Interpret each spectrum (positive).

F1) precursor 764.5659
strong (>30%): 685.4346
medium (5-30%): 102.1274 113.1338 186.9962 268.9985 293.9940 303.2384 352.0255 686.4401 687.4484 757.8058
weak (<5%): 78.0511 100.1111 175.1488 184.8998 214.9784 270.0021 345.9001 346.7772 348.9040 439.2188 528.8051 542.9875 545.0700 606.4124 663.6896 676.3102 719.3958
Low-mass fragments fit 113.1338 C8H17+, 102.1274 C6H16N+. Formula: undetermined. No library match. It comes off at 10.5 min.

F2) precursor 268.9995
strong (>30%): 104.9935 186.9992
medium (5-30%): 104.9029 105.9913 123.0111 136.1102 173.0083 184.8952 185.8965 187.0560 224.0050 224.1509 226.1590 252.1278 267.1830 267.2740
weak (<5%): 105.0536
Probably not a sample metabolite as such: salt cluster ion, C6H9O6Na4+. Estimated probability 0.97. It comes off at 10.5 min.

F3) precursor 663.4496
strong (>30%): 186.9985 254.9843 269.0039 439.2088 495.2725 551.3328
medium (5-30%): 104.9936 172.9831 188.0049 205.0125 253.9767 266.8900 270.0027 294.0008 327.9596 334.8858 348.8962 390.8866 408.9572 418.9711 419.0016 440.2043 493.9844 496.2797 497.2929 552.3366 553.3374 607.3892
Likely formula C42H63O4P ([M+H]+, ion C42H64O4P+). Some main peaks are unassigned, so the spectrum may be mixed. It comes off at 10.6 min.

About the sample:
Instrument: impact
Run details: method: injection 20 uL; material: sea surface water; extract: carbon solid-phase filter
Study: CAICE CARB C18 Aerosol Headspace Samples Maxis Impact LCMS Runs
